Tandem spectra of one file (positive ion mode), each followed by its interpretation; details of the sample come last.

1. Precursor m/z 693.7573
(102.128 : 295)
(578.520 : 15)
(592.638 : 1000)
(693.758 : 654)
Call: Likely inorganic or metal-containing ion. Confidence 0.80. RT 9.6 min.

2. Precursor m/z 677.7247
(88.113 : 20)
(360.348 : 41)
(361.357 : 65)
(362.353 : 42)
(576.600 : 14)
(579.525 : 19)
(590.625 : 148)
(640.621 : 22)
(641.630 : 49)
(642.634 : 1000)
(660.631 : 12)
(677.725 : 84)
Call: Likely inorganic or metal-containing ion. Confidence 0.80. RT 9.4 min.

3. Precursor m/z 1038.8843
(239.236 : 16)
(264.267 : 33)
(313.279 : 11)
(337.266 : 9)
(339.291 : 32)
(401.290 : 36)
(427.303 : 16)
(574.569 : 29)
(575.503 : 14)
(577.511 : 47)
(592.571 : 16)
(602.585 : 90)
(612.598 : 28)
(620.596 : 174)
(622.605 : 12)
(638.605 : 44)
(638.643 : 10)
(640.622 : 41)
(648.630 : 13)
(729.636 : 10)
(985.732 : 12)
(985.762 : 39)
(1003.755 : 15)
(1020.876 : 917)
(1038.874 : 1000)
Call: Likely formula C62H119NO10 ([M+H]+, ion C62H120NO10+). Class: Sphingolipids. Confidence 0.96. RT 9.7 min.
Possible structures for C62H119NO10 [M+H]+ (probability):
- CCCCCCCCCCCCCC=CC(O)C(COC1OC(CO)C(O)C(O)C1OC(=O)CCCCCCCCCCCCCCC)NC(=O)C(O)CCCCCCCCCCCCCCCCCCCC, p=30%
- CCCCCCCCCCCC=CC(O)C(COC1OC(CO)C(O)C(O)C1OC(=O)CCCCCCCCCCCCCCC)NC(=O)C(O)CCCCCCCCCCCCCCCCCCCCCC, p=6%
- something else, p=64%
Assigned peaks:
- 602.585: C40H76NO2+
- 620.596: C40H78NO3+
- 638.605: C40H80NO4+
- 640.622: C40H82NO4+
- 1020.876: C62H118NO9+

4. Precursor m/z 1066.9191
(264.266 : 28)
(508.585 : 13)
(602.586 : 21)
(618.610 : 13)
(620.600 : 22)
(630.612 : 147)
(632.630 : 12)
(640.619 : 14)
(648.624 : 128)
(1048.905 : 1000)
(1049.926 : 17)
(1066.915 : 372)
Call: Tentatively CCCCCCCCCCCC=CC(O)C(COC1OC(CO)C(O)C(O)C1OC(=O)CCCCCCCCCCCCCCC)NC(=O)C(O)CCCCCCCCCCCCCCCCCCCCCCCC or a related isomer (C64H123NO10, [M+H]+). Class: Sphingolipids. Confidence 0.53. RT 10.0 min.
Assigned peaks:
- 648.624: C42H82NO3+
- 1048.905: C64H122NO9+
- 1066.915: C64H124NO10+ (precursor)

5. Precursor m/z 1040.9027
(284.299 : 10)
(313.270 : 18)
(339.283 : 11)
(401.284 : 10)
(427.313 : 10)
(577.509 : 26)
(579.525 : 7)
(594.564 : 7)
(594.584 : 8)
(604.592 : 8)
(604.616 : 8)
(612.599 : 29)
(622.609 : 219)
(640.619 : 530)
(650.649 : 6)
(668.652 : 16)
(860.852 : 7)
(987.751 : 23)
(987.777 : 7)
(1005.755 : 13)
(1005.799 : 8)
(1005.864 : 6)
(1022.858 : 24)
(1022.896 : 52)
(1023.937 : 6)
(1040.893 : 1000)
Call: Tentative composition C62H120NO10+. What was isolated is the M+2 isotope of that ion. Confidence 0.73. RT 9.8 min.

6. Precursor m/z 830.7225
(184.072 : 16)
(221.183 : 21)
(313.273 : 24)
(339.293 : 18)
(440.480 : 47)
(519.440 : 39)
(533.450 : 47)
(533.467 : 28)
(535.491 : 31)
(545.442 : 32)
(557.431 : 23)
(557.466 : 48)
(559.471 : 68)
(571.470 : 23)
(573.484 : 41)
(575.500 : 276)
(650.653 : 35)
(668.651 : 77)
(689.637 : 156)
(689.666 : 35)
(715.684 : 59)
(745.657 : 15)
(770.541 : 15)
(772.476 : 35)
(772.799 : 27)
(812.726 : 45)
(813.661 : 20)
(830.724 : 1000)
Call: Tentative composition C52H96NO6+. Confidence 0.84. RT 9.8 min.
Assigned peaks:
- 313.273: C19H37O3+
- 440.480: C29H62NO+
- 519.440: C33H59O4+
- 545.442: C34H59NO4+•
- 559.471: C36H63O4+
- 571.470: C37H63O4+
- 573.484: C37H65O4+
- 575.500: C37H67O4+
- 668.651: C42H86NO4+
- 830.724: C52H96NO6+ (precursor)

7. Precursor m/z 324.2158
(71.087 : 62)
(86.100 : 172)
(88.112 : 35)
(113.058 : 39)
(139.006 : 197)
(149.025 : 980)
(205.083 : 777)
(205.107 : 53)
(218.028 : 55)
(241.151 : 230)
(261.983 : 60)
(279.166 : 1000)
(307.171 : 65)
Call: Tentative composition C18H30NO4+. The call may need more than this one scan. RT 9.4 min.

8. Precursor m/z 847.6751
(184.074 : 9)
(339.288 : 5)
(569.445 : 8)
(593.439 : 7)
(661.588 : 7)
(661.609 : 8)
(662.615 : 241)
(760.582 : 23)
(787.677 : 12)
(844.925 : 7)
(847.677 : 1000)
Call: Tentative composition C53H92NaO6+. RT 9.8 min.

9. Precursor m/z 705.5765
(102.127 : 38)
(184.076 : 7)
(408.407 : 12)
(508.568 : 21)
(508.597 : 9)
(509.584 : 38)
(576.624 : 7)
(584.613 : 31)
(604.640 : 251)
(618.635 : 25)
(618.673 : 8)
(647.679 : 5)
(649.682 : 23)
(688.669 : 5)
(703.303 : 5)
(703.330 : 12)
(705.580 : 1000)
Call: Tentative composition C42H82NaO4S+. This ion alone may not settle the call. RT 10.0 min.

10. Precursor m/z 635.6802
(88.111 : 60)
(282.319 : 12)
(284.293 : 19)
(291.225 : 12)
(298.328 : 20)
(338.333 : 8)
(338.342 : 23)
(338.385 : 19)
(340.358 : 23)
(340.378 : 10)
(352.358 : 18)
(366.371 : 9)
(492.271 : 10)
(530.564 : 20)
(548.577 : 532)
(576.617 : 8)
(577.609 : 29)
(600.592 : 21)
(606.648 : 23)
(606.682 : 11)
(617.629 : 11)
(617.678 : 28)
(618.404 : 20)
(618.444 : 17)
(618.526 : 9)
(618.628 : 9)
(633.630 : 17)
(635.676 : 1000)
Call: Low-mass fragments fit 88.111 C5H14N+. Tentative formulas, best first: C42H87N2O+, score 0.31. RT 9.4 min.

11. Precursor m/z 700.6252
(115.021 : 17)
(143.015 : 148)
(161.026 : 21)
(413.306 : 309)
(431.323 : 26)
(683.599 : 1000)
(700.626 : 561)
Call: Tentatively octadecyl 3-(3-octadecoxy-3-oxopropyl)sulfanylpropanoate, CCCCCCCCCCCCCCCCCCOC(=O)CCSCCC(=O)OCCCCCCCCCCCCCCCCCC or a related isomer (C42H82O4S, [M+NH4]+). Confidence 0.52. RT 10.0 min.
Possible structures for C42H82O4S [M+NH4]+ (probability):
- octadecyl 3-(3-octadecoxy-3-oxopropyl)sulfanylpropanoate, CCCCCCCCCCCCCCCCCCOC(=O)CCSCCC(=O)OCCCCCCCCCCCCCCCCCC, p=52%
- CC(C)CCCCCCCCCCCCCCCOC(=O)CCSCCC(=O)OCCCCCCCCCCCCCCCC(C)C, p=11%
- something else, p=37%
Assigned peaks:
- 143.015: C6H7O2S+
- 683.599: C42H83O4S+
- 700.626: C42H86NO4S+ (precursor)

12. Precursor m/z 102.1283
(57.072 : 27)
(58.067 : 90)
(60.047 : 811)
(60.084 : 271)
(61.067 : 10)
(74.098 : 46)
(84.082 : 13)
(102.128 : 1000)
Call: Tentative composition C6H16N+. RT 9.9 min.

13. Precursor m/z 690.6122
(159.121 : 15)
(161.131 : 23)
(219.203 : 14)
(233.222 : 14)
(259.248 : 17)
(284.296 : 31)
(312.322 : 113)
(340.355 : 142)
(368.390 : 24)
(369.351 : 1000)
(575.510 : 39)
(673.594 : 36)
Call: Tentatively the lipid CE 20:4 (C47H76O2, [M+NH4]+). Confidence 0.62. RT 10.6 min.
Assigned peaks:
- 340.355: C22H46NO+
- 369.351: C27H45+

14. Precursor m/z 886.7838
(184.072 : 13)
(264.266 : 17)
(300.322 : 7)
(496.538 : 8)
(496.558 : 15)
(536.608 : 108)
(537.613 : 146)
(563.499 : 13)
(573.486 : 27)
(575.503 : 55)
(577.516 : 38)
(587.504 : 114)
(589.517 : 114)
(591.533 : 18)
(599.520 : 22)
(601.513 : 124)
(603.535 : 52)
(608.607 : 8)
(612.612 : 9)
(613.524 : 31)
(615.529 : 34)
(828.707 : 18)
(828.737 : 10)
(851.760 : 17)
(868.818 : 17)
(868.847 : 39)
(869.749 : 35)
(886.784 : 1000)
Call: Composition C56H104NO6+; not identified further. RT 10.4 min.

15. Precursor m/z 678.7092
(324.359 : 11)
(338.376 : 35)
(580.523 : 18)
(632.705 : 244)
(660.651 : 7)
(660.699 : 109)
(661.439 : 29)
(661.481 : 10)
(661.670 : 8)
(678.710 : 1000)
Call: Likely inorganic or metal-containing ion. Confidence 0.80. RT 10.6 min.

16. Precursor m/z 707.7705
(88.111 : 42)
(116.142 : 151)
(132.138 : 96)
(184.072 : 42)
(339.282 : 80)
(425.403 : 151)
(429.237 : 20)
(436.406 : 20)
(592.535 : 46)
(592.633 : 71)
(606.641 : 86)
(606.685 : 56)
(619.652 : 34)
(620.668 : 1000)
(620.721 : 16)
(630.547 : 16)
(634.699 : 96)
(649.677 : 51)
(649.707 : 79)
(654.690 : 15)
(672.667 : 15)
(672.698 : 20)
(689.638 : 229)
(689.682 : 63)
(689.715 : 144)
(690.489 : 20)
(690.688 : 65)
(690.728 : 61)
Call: Low-mass fragments fit 132.138 C7H18NO+, 116.142 C7H18N+. RT 9.7 min.

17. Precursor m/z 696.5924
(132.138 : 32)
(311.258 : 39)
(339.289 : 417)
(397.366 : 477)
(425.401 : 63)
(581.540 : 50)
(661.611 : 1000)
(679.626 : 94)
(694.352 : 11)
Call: Composition C45H78NO4+; not identified further. This scan alone may not settle the call. RT 9.3 min.

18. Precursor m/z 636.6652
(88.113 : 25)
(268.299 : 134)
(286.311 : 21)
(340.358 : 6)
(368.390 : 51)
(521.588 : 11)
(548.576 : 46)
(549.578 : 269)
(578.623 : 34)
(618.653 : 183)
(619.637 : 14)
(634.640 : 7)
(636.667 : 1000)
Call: Likely formula C42H85NO2 ([M+H]+, ion C42H86NO2+). Confidence 0.90. RT 9.3 min.
Possible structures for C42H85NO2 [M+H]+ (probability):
- N-[(2S,3R)-3-hydroxyoctadecan-2-yl]tetracosanamide, CCCCCCCCCCCCCCCCCCCCCCCC(=O)NC(C)C(O)CCCCCCCCCCCCCCC, p=52%
- N-(1-hydroxyoctadecan-2-yl)tetracosanamide, CCCCCCCCCCCCCCCCCCCCCCCC(=O)NC(CO)CCCCCCCCCCCCCCCC, p=5%
- something else, p=43%
Assigned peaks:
- 88.113: C5H14N+
- 268.299: C18H38N+
- 286.311: C18H40NO+
- 368.390: C24H50NO+
- 548.576: C37H74NO+
- 578.623: C39H80NO+
- 618.653: C42H84NO+
- 619.637: C42H83O2+
- 636.667: C42H86NO2+ (precursor)

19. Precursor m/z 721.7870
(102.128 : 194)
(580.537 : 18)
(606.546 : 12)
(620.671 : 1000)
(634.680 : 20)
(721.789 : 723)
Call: Tentative formulas, best first: C48H101N2O+, score 0.83. Under C48H101N2O+: peaks explained: 620.671 C42H86NO+, 102.128 C6H16N+. RT 9.9 min.

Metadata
Organism or sample type: Mus musculus
Time: 16 weeks of age
Treatment: control diet
Material: dorsal root ganglia
Strain: C57BL/6
Project: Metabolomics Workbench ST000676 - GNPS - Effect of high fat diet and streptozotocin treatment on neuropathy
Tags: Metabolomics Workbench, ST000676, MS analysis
